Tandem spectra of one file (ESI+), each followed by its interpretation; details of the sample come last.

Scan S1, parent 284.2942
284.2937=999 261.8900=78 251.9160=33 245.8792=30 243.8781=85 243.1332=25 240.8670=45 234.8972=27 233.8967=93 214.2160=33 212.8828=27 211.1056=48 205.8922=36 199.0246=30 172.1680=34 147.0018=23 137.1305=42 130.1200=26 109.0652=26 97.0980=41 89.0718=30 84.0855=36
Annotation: Tentative composition C18H38NO+. It comes off at 660 s.

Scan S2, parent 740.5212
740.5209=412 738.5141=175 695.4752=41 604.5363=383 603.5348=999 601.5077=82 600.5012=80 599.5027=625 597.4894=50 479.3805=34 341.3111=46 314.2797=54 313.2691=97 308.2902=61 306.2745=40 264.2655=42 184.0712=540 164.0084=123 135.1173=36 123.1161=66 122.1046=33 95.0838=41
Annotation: Tentative composition C41H75NO8P+. It comes off at 664 s.
Peak assignments: 123.1161 = C9H15+; 184.0712 = C9H12O4+•; 597.4894 = C39H65O4+ (C2H10NO4P lost); 599.5027 = C39H67O4+ (C2H8NO4P lost); 603.5348 = C39H71O4+ (C2H4NO4P lost)

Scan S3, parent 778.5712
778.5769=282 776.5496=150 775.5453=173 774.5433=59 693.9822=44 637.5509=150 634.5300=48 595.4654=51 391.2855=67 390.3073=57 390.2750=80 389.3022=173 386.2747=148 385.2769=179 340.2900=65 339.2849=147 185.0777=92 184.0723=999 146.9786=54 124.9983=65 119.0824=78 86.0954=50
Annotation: Tentative composition C45H81NO7P+. Likely class: Glycerophospholipids. It comes off at 668 s.
Peak assignments: 86.0954 = C5H12N+; 124.9983 = C2H6O4P+; 184.0723 = C5H15NO4P+; 385.2769 = C28H35N+•; 389.3022 = C25H41O3+; 390.2750 = C20H41NO4P+; 595.4654 = C32H68O7P+ (C13H13N lost); 634.5300 = C39H73NO3P+ (C6H8O4 lost); 778.5769 = C45H81NO7P+ precursor

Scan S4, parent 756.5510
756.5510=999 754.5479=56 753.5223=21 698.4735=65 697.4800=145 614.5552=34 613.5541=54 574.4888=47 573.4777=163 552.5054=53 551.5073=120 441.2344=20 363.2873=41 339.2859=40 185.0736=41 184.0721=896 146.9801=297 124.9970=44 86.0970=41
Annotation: C42H79NO8P+; most likely C42H78NO8P as [M+H]+. No structure assigned. Likely class: Glycerophospholipids. It comes off at 683 s.
Peak assignments: 86.0970 = C5H12N+; 184.0721 = C5H15NO4P+; 339.2859 = C21H39O3+; 363.2873 = C23H39O3+; 551.5073 = C38H65NO+•; 613.5541 = C41H73O3+ (CH6NO5P lost); 697.4800 = C39H70O8P+ (C3H9N lost); 698.4735 = C38H69NO8P+ (C4H10 lost)

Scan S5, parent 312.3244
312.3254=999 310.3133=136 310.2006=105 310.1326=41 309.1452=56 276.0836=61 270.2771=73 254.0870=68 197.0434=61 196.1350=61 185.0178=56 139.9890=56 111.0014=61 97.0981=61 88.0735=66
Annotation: Tentative composition C20H42NO+. This spectrum alone may not be enough to confirm it. It comes off at 690 s.

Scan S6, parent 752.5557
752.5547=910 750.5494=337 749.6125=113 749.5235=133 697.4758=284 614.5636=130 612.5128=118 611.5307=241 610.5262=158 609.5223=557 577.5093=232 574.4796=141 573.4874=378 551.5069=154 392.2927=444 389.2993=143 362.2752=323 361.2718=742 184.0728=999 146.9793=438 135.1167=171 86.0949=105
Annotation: Tentative composition C43H79NO7P+. Likely class: Glycerophospholipids. It comes off at 696 s.
Peak assignments: 135.1167 = C10H15+; 184.0728 = C5H15NO4P+; 361.2718 = C23H37O3+; 551.5069 = C38H65NO+•; 573.4874 = C37H65O4+ (C6H14NO3P lost); 574.4796 = C36H64NO4+ (C7H15O3P lost); 612.5128 = C36H71NO4P+ (C7H8O3 lost)

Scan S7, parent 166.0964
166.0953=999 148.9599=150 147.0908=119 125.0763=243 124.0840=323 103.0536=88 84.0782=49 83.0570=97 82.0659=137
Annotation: Unassigned. It comes off at 736 s.

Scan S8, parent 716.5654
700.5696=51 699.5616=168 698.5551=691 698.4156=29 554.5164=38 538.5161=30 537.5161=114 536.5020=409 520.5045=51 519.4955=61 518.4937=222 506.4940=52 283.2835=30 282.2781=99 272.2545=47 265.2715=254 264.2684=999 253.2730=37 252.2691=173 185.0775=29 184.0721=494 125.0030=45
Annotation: Losses from the precursor: H2O to 698.5551, C6H12O6 to 536.5020. It comes off at 756 s.

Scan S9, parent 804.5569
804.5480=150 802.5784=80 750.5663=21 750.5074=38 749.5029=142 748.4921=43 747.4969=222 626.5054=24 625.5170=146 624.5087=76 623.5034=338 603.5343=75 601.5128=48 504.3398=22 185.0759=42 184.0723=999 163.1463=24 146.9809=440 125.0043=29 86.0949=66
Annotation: Likely the lipid PC 38:7 (C46H78NO8P, [M+H]+). A better scan would help confirm this. It comes off at 760 s.
Peak assignments: 184.0723 = C5H15NO4P+; 603.5343 = C39H71O4+; 747.4969 = C43H72O8P+ (C3H7N lost); 748.4921 = C42H71NO8P+ (C4H8 lost); 804.5480 = C46H79NO8P+ precursor

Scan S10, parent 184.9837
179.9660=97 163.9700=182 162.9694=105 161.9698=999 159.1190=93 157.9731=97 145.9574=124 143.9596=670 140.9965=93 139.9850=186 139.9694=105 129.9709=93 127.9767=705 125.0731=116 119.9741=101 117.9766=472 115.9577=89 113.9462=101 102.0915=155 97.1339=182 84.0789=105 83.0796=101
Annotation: Reads as inorganic or metal-containing ion. It comes off at 762 s.

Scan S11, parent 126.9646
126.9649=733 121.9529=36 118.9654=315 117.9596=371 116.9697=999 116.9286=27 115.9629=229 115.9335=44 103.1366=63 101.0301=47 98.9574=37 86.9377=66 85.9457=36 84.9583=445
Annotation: Reads as inorganic or metal-containing ion. It comes off at 800 s.

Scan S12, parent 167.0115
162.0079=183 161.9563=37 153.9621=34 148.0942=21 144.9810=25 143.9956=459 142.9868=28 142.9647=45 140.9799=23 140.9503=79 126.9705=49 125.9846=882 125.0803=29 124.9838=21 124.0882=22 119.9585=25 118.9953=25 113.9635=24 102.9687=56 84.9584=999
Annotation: Reads as inorganic or metal-containing ion. It comes off at 802 s.

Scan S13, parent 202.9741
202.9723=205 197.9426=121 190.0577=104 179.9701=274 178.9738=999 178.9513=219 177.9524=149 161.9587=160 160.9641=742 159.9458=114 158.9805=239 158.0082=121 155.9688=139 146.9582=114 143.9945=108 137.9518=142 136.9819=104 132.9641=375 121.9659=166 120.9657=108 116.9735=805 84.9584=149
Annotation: Losses from the precursor: C2H2O to 160.9641, C3H2O3 to 116.9735. It comes off at 820 s.

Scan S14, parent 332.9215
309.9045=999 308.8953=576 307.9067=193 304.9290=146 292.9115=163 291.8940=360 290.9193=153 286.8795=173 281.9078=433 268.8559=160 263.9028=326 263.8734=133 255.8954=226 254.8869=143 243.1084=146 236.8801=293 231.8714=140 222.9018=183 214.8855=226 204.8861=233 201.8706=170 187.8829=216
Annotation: Losses from the precursor: C2H6O to 286.8795. It comes off at 831 s.

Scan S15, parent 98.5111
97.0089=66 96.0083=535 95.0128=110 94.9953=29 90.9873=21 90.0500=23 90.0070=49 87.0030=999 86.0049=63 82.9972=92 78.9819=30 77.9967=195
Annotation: No confident match or formula. It comes off at 844 s.

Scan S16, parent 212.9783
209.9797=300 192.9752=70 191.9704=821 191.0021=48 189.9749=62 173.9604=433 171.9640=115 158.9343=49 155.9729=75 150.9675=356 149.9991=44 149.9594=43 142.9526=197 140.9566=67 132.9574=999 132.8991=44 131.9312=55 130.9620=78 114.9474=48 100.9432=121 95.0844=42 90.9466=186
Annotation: Reads as inorganic or metal-containing ion. It comes off at 899 s.

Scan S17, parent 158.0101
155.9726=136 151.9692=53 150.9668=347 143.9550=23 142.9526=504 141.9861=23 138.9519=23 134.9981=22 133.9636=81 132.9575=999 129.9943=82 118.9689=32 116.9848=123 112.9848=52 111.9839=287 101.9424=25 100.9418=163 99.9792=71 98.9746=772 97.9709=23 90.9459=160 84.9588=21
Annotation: Reads as inorganic or metal-containing ion. It comes off at 900 s.

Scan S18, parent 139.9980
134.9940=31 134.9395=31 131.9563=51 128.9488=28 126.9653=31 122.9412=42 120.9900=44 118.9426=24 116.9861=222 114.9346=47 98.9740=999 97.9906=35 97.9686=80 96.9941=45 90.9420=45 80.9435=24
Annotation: Reads as inorganic or metal-containing ion. It comes off at 900 s.

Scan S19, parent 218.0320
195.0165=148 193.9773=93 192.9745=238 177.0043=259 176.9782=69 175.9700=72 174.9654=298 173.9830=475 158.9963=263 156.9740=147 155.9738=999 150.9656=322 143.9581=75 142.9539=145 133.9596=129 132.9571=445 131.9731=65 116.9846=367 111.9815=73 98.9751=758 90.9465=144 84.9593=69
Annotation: Reads as inorganic or metal-containing ion. It comes off at 901 s.

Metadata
Sample origin: Mus musculus
Mass spectrometer: Bruker impact HD (Q-TOF)
Study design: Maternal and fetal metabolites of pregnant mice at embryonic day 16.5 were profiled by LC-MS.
Time: embryonic day 16.5
Title: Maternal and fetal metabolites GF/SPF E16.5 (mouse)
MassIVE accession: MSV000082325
